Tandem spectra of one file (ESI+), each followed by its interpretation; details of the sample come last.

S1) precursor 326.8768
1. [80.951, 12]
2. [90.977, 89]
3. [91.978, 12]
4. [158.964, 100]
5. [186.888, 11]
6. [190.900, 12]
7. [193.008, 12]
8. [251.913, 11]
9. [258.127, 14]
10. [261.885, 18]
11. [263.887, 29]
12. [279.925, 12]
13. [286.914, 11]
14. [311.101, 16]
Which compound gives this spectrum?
Likely inorganic or metal-containing ion. This scan alone may not settle the call. Observed at 14.0 min.

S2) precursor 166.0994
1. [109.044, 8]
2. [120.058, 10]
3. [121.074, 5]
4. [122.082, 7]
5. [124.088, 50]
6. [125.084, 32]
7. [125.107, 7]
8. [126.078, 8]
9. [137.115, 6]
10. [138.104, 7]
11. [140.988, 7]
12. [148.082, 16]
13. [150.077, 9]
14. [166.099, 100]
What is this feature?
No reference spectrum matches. Formula: undetermined. Mass differences fit CO to 138.104, C2H2O to 124.088, C2H6O to 120.058. Observed at 13.8 min.

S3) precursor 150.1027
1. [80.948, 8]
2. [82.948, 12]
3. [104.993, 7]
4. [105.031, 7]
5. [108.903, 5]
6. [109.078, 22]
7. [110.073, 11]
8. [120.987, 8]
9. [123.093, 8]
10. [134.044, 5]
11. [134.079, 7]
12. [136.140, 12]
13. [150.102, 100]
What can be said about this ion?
Ion formula C8H12N3+; adduct and structure open. This scan alone may not settle the call. Observed at 13.9 min.

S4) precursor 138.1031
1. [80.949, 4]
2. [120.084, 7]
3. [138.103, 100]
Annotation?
Tentative composition C7H12N3+. This scan alone may not settle the call. Observed at 14.0 min.

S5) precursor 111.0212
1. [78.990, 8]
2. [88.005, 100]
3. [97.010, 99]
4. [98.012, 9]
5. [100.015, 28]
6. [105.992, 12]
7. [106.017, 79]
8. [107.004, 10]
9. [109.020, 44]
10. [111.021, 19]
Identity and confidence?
Tentative composition C2H8O3P+. This scan alone may not settle the call. Much of the strong signal is not assigned to this ion. Observed at 13.8 min.

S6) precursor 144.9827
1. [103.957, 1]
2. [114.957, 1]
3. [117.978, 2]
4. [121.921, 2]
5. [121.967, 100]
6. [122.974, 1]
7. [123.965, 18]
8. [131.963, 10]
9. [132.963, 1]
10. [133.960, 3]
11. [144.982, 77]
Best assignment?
Likely inorganic or metal-containing ion. Observed at 13.7 min.

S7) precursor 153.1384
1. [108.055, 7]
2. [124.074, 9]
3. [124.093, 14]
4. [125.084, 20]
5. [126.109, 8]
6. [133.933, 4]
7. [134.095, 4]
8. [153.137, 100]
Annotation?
Tentative composition C9H17N2+. This scan alone may not settle the call. Observed at 13.8 min.

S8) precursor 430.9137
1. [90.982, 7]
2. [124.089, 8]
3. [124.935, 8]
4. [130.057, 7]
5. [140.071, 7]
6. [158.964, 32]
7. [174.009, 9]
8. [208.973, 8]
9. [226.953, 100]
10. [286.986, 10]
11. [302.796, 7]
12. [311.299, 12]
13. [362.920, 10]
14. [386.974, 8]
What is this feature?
Likely inorganic or metal-containing ion. This scan alone may not settle the call. Observed at 13.9 min.

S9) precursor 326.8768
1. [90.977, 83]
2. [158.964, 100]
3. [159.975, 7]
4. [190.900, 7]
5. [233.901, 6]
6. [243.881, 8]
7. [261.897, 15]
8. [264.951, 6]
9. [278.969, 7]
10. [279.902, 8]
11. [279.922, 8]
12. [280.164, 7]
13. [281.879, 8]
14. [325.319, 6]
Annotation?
Probably not a sample metabolite as such: salt cluster ion, C2H6O6Cl2Na4K+. This scan alone may not settle the call. Observed at 14.0 min.

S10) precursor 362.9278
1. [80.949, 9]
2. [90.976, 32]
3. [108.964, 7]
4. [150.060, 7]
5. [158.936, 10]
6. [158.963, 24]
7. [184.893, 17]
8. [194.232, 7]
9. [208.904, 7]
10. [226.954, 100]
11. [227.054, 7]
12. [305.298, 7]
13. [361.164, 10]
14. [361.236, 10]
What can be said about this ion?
Likely inorganic or metal-containing ion. This scan alone may not settle the call. Observed at 13.7 min.

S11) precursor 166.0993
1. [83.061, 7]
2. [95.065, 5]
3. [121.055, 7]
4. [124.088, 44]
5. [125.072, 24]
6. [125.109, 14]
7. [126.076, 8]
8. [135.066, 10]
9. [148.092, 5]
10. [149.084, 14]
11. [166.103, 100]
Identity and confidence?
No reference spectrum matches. Formula: undetermined. Mass differences fit C2H2O to 124.088. By mass alone: 83.061 C4H7N2+. Observed at 14.0 min.

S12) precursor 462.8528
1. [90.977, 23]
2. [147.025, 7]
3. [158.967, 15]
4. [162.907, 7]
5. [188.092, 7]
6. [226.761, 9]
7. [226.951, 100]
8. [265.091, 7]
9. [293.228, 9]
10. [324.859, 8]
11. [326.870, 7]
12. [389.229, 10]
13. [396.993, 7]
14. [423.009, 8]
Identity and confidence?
Tentative composition C17H7BrCl2KO4+. This scan alone may not settle the call. Observed at 13.9 min.

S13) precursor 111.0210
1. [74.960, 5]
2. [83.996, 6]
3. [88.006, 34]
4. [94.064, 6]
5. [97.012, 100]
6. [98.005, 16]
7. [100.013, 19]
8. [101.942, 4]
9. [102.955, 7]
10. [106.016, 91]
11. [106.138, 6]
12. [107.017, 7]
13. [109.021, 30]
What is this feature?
Tentative composition C2H8O3P+. This scan alone may not settle the call. Much of the strong signal is not assigned to this ion. Observed at 13.7 min.

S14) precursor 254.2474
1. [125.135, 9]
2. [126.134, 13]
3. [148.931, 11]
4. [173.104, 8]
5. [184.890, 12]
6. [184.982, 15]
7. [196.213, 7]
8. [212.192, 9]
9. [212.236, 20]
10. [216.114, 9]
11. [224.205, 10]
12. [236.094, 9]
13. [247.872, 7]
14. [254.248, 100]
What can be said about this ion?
Tentative composition C16H32NO+. This scan alone may not settle the call. Observed at 13.9 min.

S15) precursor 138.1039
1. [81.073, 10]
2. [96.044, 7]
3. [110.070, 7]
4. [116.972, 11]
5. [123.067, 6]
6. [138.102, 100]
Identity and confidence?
Tentative composition C7H12N3+. This scan alone may not settle the call. Observed at 13.7 min.

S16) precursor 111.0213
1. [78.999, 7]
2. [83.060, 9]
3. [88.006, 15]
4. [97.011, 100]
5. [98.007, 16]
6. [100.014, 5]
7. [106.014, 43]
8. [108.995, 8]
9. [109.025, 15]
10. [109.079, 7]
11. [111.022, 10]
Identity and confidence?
Tentative composition C2H8O3P+. This scan alone may not settle the call. Much of the strong signal is not assigned to this ion. Observed at 14.0 min.

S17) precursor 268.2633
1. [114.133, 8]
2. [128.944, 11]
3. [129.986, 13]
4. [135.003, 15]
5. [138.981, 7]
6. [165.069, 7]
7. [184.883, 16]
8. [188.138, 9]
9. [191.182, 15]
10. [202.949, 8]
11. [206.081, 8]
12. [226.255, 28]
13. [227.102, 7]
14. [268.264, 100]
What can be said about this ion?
Tentative composition C17H34NO+. This scan alone may not settle the call. Observed at 13.9 min.

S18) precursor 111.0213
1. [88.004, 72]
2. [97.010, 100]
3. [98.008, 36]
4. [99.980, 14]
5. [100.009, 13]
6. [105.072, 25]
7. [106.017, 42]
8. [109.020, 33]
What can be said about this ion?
Tentative composition C2H8O3P+. This scan alone may not settle the call. Much of the strong signal is not assigned to this ion. Observed at 13.8 min.

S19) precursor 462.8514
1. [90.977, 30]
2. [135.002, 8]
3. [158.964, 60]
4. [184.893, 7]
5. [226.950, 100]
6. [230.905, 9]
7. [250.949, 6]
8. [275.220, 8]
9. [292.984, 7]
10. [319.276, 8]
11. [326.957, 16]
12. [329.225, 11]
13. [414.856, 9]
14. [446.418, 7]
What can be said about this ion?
Likely inorganic or metal-containing ion. Observed at 13.8 min.

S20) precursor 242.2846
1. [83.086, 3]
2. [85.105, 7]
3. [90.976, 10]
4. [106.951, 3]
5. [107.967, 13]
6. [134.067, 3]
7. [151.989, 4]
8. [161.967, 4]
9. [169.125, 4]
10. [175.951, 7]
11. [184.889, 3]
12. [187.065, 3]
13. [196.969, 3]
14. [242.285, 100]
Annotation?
Tentative composition C16H36N+. Observed at 13.9 min.

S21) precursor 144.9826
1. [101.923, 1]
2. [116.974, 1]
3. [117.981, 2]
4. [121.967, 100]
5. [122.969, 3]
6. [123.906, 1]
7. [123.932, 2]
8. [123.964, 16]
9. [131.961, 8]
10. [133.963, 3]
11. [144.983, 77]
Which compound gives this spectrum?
Likely inorganic or metal-containing ion. Observed at 13.8 min.

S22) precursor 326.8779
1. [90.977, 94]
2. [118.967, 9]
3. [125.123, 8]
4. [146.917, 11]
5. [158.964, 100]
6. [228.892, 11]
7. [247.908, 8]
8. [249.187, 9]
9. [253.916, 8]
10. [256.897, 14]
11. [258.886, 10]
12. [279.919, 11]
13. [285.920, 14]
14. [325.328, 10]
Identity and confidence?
Probably not a sample metabolite as such: salt cluster ion, C2H6O6Cl2Na4K+. This scan alone may not settle the call. Observed at 14.0 min.

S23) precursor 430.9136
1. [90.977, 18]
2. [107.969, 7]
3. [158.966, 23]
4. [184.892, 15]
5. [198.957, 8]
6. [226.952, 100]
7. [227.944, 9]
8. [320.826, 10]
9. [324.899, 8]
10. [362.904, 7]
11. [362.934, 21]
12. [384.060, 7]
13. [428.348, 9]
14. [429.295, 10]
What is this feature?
Likely inorganic or metal-containing ion. This scan alone may not settle the call. Observed at 13.9 min.

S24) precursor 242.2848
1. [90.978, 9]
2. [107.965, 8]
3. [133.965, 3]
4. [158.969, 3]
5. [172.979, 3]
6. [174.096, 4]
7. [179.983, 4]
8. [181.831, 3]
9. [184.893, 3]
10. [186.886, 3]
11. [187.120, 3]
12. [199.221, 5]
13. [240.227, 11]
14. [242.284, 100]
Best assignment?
Tentative composition C16H36N+. This scan alone may not settle the call. Observed at 13.9 min.

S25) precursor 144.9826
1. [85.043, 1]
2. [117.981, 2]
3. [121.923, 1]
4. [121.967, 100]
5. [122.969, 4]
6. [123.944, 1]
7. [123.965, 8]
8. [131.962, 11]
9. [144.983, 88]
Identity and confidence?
Likely inorganic or metal-containing ion. Observed at 13.8 min.

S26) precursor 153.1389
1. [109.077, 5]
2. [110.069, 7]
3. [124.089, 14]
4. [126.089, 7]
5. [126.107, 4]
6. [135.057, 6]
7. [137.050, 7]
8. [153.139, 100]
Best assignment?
Tentative composition C9H17N2+. This scan alone may not settle the call. Observed at 13.8 min.

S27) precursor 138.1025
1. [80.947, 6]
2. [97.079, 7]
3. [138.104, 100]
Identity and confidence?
Ion formula C7H12N3+; adduct and structure open. This scan alone may not settle the call. Observed at 14.0 min.

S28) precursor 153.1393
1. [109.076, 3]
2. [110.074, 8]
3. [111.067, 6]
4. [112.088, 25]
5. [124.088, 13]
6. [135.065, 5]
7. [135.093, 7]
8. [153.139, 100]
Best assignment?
Tentative composition C9H17N2+. This scan alone may not settle the call. Observed at 13.8 min.

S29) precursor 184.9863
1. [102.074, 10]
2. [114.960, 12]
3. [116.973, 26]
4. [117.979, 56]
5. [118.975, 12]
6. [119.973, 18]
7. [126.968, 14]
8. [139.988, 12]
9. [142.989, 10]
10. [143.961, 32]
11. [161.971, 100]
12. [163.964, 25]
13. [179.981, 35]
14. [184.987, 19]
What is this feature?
Likely inorganic or metal-containing ion. Observed at 13.7 min.

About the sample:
Organism or sample type: Citrus sinensis
Mass spectrometer: maXis 4G
Preparation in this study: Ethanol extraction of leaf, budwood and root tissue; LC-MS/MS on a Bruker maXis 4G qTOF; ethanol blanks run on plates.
Disease rating: 4
Extract: ethanol
Material: Leaf
Setting: orchard grove
Genotype: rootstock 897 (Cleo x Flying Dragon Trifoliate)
Strain: Ruby Red scion
Health: Sick
Study: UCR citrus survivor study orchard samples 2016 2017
